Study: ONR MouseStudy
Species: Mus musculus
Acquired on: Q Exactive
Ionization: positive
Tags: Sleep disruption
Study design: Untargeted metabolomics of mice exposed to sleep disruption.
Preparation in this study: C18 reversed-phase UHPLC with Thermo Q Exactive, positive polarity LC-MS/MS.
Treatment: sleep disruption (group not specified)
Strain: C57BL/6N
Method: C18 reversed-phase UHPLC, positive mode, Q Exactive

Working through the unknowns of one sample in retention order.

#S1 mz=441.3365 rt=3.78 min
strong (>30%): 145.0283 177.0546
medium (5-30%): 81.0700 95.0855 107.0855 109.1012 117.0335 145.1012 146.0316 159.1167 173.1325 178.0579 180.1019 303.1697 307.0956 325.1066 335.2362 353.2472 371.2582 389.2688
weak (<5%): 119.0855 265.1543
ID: Composition C29H45O3+; not identified further. This scan alone may not settle the call.
Peak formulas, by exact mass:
  81.0700 C6H9+
  95.0855 C7H11+
  107.0855 C8H11+
  109.1012 C8H13+
  117.0335 C8H5O+
  119.0855 C9H11+
  145.0283 C9H5O2+
  145.1012 C11H13+
  159.1167 C12H15+
  173.1325 C13H17+
  177.0546 C10H9O3+
  353.2472 C24H33O2+ loss of C5H12O
  371.2582 C24H35O3+ loss of C5H10

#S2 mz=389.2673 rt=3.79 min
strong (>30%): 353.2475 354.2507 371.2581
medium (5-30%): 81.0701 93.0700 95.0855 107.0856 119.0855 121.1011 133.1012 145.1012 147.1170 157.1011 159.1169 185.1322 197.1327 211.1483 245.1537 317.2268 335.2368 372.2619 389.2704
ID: Likely CC(CCC(=O)O)C1CCC2C3C(O)C(O)C4CC(O)CCC4(C)C3CC(O)C12C or a close isomer (C24H40O6, [M+H-2H2O]+). Class: Steroids and steroid derivatives.
Peak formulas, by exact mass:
  81.0701 C6H9+
  93.0700 C7H9+
  95.0855 C7H11+
  107.0856 C8H11+
  119.0855 C9H11+
  133.1012 C10H13+
  145.1012 C11H13+
  147.1170 C11H15+
  157.1011 C12H13+
  159.1169 C12H15+
  185.1322 C14H17+
  197.1327 C15H17+
  211.1483 C16H19+
  245.1537 C16H21O2+
  317.2268 C24H29+ loss of H8O4
  335.2368 C24H31O+ loss of 3 H2O
  353.2475 C24H33O2+ loss of 2 H2O
  371.2581 C24H35O3+ loss of H2O
  389.2704 precursor
Ranked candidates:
  3beta,7alpha,12alpha-Trihydroxychol-5-en-24-oic Acid, CC(CCC(=O)O)C1CCC2C3C(O)C=C4CC(O)CCC4(C)C3CC(O)C12C as [M+H-H2O]+, p=0.11
  CC(CCC(=O)O)C1CCC2C3C(O)C(O)C4CC(O)CCC4(C)C3CC(O)C12C as [M+H-2H2O]+, p=0.05
  CC(CCC(=O)O)C1CCC2C3C(=O)C(O)C4CC(O)CCC4(C)C3CCC12C as [M+H-H2O]+, p=0.04
  other, p=0.80

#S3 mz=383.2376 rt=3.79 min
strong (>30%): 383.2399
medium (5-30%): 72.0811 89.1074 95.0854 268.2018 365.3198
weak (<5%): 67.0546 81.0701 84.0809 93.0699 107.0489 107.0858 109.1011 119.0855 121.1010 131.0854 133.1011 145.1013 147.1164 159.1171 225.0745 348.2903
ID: By mass alone: 159.1171 C12H15+, 147.1164 C11H15+, 145.1013 C11H13+, 133.1011 C10H13+, 131.0854 C10H11+, 119.0855 C9H11+, 109.1011 C8H13+, 107.0858 C8H11+, 95.0854 C7H11+, 93.0699 C7H9+, 89.1074 C4H13N2+, 84.0809 C5H10N+, 81.0701 C6H9+, 72.0811 C4H10N+, 67.0546 C5H7+. Possible markers: 84.0809 (lysine or pipecolate immonium).

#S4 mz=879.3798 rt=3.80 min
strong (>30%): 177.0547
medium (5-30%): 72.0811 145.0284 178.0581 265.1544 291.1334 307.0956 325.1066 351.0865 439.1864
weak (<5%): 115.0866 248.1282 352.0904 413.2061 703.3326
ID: Ion C48H55N4O12+, likely [M+H]+ of C48H54N4O12; structure open.
Peak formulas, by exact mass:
  72.0811 C4H10N+
  115.0866 C5H11N2O+
  145.0284 C9H5O2+
  177.0547 C10H9O3+
  265.1544 C14H21N2O3+
  291.1334 C15H19N2O4+
  307.0956 C19H15O4+
  439.1864 C24H27N2O6+

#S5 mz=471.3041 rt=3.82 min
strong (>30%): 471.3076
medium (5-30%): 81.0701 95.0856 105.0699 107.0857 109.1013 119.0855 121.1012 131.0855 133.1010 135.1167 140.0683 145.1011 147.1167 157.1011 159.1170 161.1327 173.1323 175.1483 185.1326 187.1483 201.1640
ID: By mass alone: 173.1323 C13H17+, 161.1327 C12H17+, 159.1170 C12H15+, 157.1011 C12H13+, 147.1167 C11H15+, 145.1011 C11H13+, 135.1167 C10H15+, 133.1010 C10H13+, 131.0855 C10H11+, 119.0855 C9H11+, 109.1013 C8H13+, 107.0857 C8H11+, 105.0699 C8H9+, 95.0856 C7H11+, 81.0701 C6H9+.

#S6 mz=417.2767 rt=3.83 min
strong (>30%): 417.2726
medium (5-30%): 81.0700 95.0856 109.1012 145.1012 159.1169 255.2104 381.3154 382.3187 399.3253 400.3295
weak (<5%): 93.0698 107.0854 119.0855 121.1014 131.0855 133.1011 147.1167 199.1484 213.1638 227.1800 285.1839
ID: By mass alone: 159.1169 C12H15+, 147.1167 C11H15+, 145.1012 C11H13+, 133.1011 C10H13+, 131.0855 C10H11+, 119.0855 C9H11+, 109.1012 C8H13+, 107.0854 C8H11+, 95.0856 C7H11+, 93.0698 C7H9+, 81.0700 C6H9+.

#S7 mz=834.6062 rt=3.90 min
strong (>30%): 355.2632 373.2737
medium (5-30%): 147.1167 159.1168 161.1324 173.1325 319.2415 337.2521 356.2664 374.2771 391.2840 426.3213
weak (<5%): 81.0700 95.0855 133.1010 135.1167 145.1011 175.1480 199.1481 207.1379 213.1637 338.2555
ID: Best ion formula, uncertain: C48H84NO10+.
Peak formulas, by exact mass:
  81.0700 C6H9+
  147.1167 C11H15+
  159.1168 C12H15+
  161.1324 C12H17+
  173.1325 C13H17+
  213.1637 C16H21+
  319.2415 C24H31+
  337.2521 C24H33O+
  355.2632 C24H35O2+
  373.2737 C24H37O3+
  391.2840 C24H39O4+
  426.3213 C24H44NO5+

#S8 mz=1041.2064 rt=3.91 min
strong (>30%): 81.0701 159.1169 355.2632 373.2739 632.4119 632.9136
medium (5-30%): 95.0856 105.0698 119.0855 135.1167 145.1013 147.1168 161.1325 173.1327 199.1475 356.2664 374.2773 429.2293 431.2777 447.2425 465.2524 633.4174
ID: By mass alone: 173.1327 C13H17+, 161.1325 C12H17+, 159.1169 C12H15+, 147.1168 C11H15+, 145.1013 C11H13+, 135.1167 C10H15+, 119.0855 C9H11+, 105.0698 C8H9+, 95.0856 C7H11+, 81.0701 C6H9+.
